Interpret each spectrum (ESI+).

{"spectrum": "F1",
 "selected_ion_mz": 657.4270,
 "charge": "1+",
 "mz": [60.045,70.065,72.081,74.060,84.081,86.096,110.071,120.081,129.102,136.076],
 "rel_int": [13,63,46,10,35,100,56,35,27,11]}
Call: Low-mass fragments fit 136.076 C8H10NO+, 129.102 C6H13N2O+, 120.081 C8H10N+, 110.071 C5H8N3+, 86.096 C5H12N+, 84.081 C5H10N+, 74.060 C3H8NO+, 72.081 C4H10N+, 70.065 C4H8N+, 60.045 C2H6NO+. Often a marker: 120.081 (phenylalanine immonium), 110.071 (histidine immonium), 86.096 (leucine or isoleucine immonium); isomers are possible. No formula scored well. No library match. Eluted at 4.5 min.

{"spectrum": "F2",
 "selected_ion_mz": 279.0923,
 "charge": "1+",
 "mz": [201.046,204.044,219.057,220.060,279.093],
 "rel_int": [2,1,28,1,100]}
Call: Best ion formula, uncertain: C18H16OP+. Eluted at 4.7 min.

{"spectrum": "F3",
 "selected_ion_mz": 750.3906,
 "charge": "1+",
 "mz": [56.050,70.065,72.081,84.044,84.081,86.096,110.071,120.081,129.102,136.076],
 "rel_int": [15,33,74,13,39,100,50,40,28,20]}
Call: Low-mass fragments fit 136.076 C8H10NO+, 129.102 C6H13N2O+, 120.081 C8H10N+, 110.071 C5H8N3+, 86.096 C5H12N+, 84.081 C5H10N+, 84.044 C4H6NO+, 72.081 C4H10N+, 70.065 C4H8N+, 56.050 C3H6N+. Often a marker: 136.076 (tyrosine immonium), 120.081 (phenylalanine immonium), 110.071 (histidine immonium); isomers are possible. No formula scored well. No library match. Eluted at 4.6 min.

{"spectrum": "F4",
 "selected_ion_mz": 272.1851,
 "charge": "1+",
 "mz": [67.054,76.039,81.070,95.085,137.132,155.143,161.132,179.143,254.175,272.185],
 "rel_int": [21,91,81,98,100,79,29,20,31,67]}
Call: A weak lead: FA 12:1;O amide of glycine, C14H25NO4, [M+H]+. Eluted at 4.8 min.
Assigned peaks: 272.185 precursor | 254.175 C14H24NO3+ | 179.143 C12H19O+ | 161.132 C12H17+ | 155.143 C10H19O+ | 137.132 C10H17+ | 95.085 C7H11+ | 81.070 C6H9+ | 76.039 C2H6NO2+ | 67.054 C5H7+

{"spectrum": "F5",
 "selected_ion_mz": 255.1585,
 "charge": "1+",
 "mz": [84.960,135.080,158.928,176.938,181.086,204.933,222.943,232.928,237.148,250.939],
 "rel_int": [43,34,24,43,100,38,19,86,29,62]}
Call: Likely formula C14H22O4 ([M+H]+, ion C14H23O4+). Much of the strong signal is not assigned to this ion. Eluted at 4.5 min.

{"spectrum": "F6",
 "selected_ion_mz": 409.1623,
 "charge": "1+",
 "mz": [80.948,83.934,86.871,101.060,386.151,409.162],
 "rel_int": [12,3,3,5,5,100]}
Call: Best ion formula, uncertain: C22H26NaO6+. This ion alone may not settle the call. Eluted at 4.7 min.

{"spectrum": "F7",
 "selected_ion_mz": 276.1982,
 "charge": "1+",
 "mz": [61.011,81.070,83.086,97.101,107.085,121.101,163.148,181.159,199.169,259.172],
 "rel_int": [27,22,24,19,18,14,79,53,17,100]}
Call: Precursor loses NH3 to 259.172. Low-mass fragments fit 97.101 C7H13+, 83.086 C6H11+. Candidate ion formulas, none certain: C14H30NO2S+ (score 0.38, explains 97%). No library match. Eluted at 4.8 min.

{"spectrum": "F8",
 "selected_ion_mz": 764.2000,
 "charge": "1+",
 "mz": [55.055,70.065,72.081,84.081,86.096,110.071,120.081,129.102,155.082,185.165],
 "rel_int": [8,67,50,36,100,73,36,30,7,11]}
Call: Low-mass fragments fit 155.082 C7H11N2O2+, 129.102 C6H13N2O+, 120.081 C8H10N+, 110.071 C5H8N3+, 86.096 C5H12N+, 84.081 C5H10N+, 72.081 C4H10N+, 70.065 C4H8N+, 55.055 C4H7+. Often a marker: 120.081 (phenylalanine immonium), 110.071 (histidine immonium), 86.096 (leucine or isoleucine immonium); isomers are possible. No formula scored well. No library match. Eluted at 4.3 min.

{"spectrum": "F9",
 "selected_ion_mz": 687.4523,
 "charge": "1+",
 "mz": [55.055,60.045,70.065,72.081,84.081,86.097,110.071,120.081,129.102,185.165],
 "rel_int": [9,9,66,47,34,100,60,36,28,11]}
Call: Low-mass fragments fit 129.102 C6H13N2O+, 120.081 C8H10N+, 110.071 C5H8N3+, 86.097 C5H12N+, 84.081 C5H10N+, 72.081 C4H10N+, 70.065 C4H8N+, 60.045 C2H6NO+, 55.055 C4H7+. Often a marker: 120.081 (phenylalanine immonium), 110.071 (histidine immonium), 86.097 (leucine or isoleucine immonium); isomers are possible. Candidate ion formulas, none certain: C34H63N4O10+ (score 0.32, explains 97%). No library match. Eluted at 4.5 min.

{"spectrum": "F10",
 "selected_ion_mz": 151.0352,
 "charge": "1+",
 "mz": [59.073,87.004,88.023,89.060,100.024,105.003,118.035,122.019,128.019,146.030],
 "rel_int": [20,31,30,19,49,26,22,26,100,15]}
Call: Probably not a sample metabolite as such: magnesium adduct ion, MgC5H7N2O2+. Eluted at 4.9 min.

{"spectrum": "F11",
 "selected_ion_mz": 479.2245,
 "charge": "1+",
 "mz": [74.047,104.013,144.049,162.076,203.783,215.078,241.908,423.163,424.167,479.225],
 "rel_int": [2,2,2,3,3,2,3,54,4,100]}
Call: Precursor loses C4H8 to 423.163. Low-mass fragments fit 162.076 C6H12NO4+. No formula scored well. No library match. Eluted at 4.9 min.

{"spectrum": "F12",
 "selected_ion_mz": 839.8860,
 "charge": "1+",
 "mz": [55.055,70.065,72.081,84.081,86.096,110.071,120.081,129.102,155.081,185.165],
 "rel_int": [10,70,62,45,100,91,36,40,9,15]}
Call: Low-mass fragments fit 155.081 C7H11N2O2+, 129.102 C6H13N2O+, 120.081 C8H10N+, 110.071 C5H8N3+, 86.096 C5H12N+, 84.081 C5H10N+, 72.081 C4H10N+, 70.065 C4H8N+, 55.055 C4H7+. Often a marker: 120.081 (phenylalanine immonium), 110.071 (histidine immonium), 86.096 (leucine or isoleucine immonium); isomers are possible. No formula scored well. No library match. Eluted at 4.4 min.

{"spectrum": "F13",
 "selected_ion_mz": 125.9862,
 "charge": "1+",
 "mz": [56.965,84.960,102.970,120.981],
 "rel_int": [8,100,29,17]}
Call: Probably not a sample metabolite as such: calcium adduct ion, CaC3H4NO2+. Eluted at 4.6 min.

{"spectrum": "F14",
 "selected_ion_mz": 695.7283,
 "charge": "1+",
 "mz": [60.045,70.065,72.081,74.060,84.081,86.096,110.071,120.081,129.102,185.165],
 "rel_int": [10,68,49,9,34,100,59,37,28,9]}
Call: Low-mass fragments fit 129.102 C6H13N2O+, 120.081 C8H10N+, 110.071 C5H8N3+, 86.096 C5H12N+, 84.081 C5H10N+, 74.060 C3H8NO+, 72.081 C4H10N+, 70.065 C4H8N+, 60.045 C2H6NO+. Often a marker: 120.081 (phenylalanine immonium), 110.071 (histidine immonium), 86.096 (leucine or isoleucine immonium); isomers are possible. No formula scored well. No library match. Eluted at 4.5 min.

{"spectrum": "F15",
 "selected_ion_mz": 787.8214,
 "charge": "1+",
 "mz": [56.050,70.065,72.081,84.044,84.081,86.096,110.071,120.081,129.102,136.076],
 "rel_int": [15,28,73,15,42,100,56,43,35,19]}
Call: Low-mass fragments fit 136.076 C8H10NO+, 129.102 C6H13N2O+, 120.081 C8H10N+, 110.071 C5H8N3+, 86.096 C5H12N+, 84.081 C5H10N+, 84.044 C4H6NO+, 72.081 C4H10N+, 70.065 C4H8N+, 56.050 C3H6N+. Often a marker: 136.076 (tyrosine immonium), 120.081 (phenylalanine immonium), 110.071 (histidine immonium); isomers are possible. No formula scored well. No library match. Eluted at 4.6 min.

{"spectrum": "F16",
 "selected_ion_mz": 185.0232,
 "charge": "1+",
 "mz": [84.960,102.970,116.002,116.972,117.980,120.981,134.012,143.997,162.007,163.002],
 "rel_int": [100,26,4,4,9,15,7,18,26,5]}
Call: Probably not a sample metabolite as such: calcium adduct ion, CaC5H9N2O3+. Eluted at 4.7 min.

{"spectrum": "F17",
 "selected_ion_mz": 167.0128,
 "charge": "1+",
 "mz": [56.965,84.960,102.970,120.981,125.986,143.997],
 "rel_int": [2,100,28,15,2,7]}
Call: Likely inorganic or metal-containing ion. Eluted at 4.4 min.

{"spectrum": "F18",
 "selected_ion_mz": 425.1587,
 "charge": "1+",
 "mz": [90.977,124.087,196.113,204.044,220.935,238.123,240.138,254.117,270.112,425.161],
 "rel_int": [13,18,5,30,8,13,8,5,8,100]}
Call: Low-mass fragments fit 124.087 C6H10N3+. No formula scored well. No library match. Eluted at 4.8 min.

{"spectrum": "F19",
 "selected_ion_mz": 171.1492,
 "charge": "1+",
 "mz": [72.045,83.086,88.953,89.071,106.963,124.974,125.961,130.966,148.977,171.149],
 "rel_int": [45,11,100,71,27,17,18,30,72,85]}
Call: Likely formula C9H18N2O ([M+H]+, ion C9H19N2O+). Much of the strong signal is not assigned to this ion. Eluted at 4.4 min.

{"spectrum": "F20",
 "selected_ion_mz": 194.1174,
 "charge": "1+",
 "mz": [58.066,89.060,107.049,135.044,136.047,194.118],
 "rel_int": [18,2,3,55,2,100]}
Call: Tentatively (4-carboxyphenyl)methyl-trimethylazanium, C[N+](C)(C)Cc1ccc(C(=O)O)cc1 (C11H16NO2, [M]+). Eluted at 4.7 min.
Candidates for C11H16NO2 [M]+, with the chance of each: (4-carboxyphenyl)methyl-trimethylazanium, C[N+](C)(C)Cc1ccc(C(=O)O)cc1 (58%) | (3-carboxyphenyl)methyl-trimethylazanium, C[N+](C)(C)Cc1cccc(C(=O)O)c1 (6%) | something else (36%)
Assigned peaks: 194.118 precursor | 135.044 C8H7O2+ | 107.049 C7H7O+ | 58.066 C3H8N+

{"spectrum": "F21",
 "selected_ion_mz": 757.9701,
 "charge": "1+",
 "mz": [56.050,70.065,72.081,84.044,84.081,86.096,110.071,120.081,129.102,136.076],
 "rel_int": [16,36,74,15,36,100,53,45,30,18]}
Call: Low-mass fragments fit 136.076 C8H10NO+, 129.102 C6H13N2O+, 120.081 C8H10N+, 110.071 C5H8N3+, 86.096 C5H12N+, 84.081 C5H10N+, 84.044 C4H6NO+, 72.081 C4H10N+, 70.065 C4H8N+, 56.050 C3H6N+. Often a marker: 136.076 (tyrosine immonium), 120.081 (phenylalanine immonium), 110.071 (histidine immonium); isomers are possible. No formula scored well. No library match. Eluted at 4.6 min.

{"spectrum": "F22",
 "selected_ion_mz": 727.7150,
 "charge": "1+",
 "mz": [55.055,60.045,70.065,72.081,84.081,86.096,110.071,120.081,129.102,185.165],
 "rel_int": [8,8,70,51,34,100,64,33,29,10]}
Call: Low-mass fragments fit 129.102 C6H13N2O+, 120.081 C8H10N+, 110.071 C5H8N3+, 86.096 C5H12N+, 84.081 C5H10N+, 72.081 C4H10N+, 70.065 C4H8N+, 60.045 C2H6NO+, 55.055 C4H7+. Often a marker: 120.081 (phenylalanine immonium), 110.071 (histidine immonium), 86.096 (leucine or isoleucine immonium); isomers are possible. No formula scored well. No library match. Eluted at 4.3 min.

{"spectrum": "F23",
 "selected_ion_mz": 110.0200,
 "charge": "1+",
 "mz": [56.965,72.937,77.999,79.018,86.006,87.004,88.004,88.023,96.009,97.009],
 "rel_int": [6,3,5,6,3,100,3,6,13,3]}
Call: Probably not a sample metabolite as such: magnesium adduct ion, MgC2H4N3O+. This scan alone may not settle the call. Eluted at 4.3 min.

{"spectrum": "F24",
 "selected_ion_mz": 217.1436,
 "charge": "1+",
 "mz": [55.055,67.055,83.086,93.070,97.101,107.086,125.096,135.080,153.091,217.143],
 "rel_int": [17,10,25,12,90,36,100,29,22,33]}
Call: Tentatively azelaic acid monoethyl ester, CCOC(=O)CCCCCCCC(=O)O (C11H20O4, [M+H]+). Eluted at 4.6 min.
Candidates for C11H20O4 [M+H]+, with the chance of each: azelaic acid monoethyl ester, CCOC(=O)CCCCCCCC(=O)O (54%) | Undecanedioic acid, O=C(O)CCCCCCCCCC(=O)O (3%) | something else (43%)
Assigned peaks: 217.143 precursor | 153.091 C9H13O2+ | 135.080 C9H11O+ | 125.096 C8H13O+ | 107.086 C8H11+ | 97.101 C7H13+ | 93.070 C7H9+ | 83.086 C6H11+ | 67.055 C5H7+ | 55.055 C4H7+

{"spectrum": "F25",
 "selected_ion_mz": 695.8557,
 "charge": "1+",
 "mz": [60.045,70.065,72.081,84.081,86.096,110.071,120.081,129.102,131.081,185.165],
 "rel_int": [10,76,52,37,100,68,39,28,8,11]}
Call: Low-mass fragments fit 131.081 C5H11N2O2+, 129.102 C6H13N2O+, 120.081 C8H10N+, 110.071 C5H8N3+, 86.096 C5H12N+, 84.081 C5H10N+, 72.081 C4H10N+, 70.065 C4H8N+, 60.045 C2H6NO+. Often a marker: 120.081 (phenylalanine immonium), 110.071 (histidine immonium), 86.096 (leucine or isoleucine immonium); isomers are possible. No formula scored well. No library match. Eluted at 4.4 min.

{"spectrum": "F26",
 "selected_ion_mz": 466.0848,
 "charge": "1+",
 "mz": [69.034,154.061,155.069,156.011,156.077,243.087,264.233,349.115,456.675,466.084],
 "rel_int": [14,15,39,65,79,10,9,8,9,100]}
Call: [M+H]+ of C18H19N5O6S2, probably COc1cc(NS(=O)(=O)c2ccc(NS(=O)(=O)c3ccc(N)cc3)cc2)nc(OC)n1. Eluted at 4.3 min.
Candidates for C18H19N5O6S2 [M+H]+, with the chance of each: COc1cc(NS(=O)(=O)c2ccc(NS(=O)(=O)c3ccc(N)cc3)cc2)nc(OC)n1 (72%) | something else (28%)
Assigned peaks: 466.084 precursor | 349.115 C15H17N4O6+ | 156.077 C6H10N3O2+ (piece *Nc1cc(OC)nc(OC)n1) | 156.011 C6H6NO2S+ (piece *S(=O)(=O)c1ccc(N)cc1) | 155.069 C6H9N3O2+• | 154.061 C6H8N3O2+ (piece *Nc1cc(OC)nc(OC)n1) | 69.034 C4H5O+

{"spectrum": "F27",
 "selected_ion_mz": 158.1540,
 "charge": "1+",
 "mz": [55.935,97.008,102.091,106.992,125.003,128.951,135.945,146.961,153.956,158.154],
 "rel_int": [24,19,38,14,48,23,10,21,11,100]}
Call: Likely formula C9H19NO ([M+H]+, ion C9H20NO+). Much of the strong signal is not assigned to this ion. Eluted at 4.6 min.

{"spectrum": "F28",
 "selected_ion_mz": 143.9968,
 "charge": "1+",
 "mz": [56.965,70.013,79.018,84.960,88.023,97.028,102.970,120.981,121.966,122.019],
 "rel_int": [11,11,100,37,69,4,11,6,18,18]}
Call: Likely inorganic or metal-containing ion. This scan alone may not settle the call. Eluted at 4.6 min.

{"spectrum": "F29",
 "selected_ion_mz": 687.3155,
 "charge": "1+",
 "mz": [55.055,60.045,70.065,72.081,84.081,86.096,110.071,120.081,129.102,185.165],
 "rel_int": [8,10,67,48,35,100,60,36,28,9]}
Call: Low-mass fragments fit 129.102 C6H13N2O+, 120.081 C8H10N+, 110.071 C5H8N3+, 86.096 C5H12N+, 84.081 C5H10N+, 72.081 C4H10N+, 70.065 C4H8N+, 60.045 C2H6NO+, 55.055 C4H7+. Often a marker: 120.081 (phenylalanine immonium), 110.071 (histidine immonium), 86.096 (leucine or isoleucine immonium); isomers are possible. No formula scored well. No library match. Eluted at 4.4 min.

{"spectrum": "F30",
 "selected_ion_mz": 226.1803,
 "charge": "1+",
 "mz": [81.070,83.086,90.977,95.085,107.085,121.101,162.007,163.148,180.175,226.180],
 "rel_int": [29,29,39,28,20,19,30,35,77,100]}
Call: Best ion formula, uncertain: C13H24NO2+. Eluted at 4.3 min.
Assigned peaks: 226.180 precursor | 180.175 C12H22N+ | 163.148 C12H19+ | 121.101 C9H13+ | 107.085 C8H11+ | 95.085 C7H11+ | 83.086 C6H11+ | 81.070 C6H9+
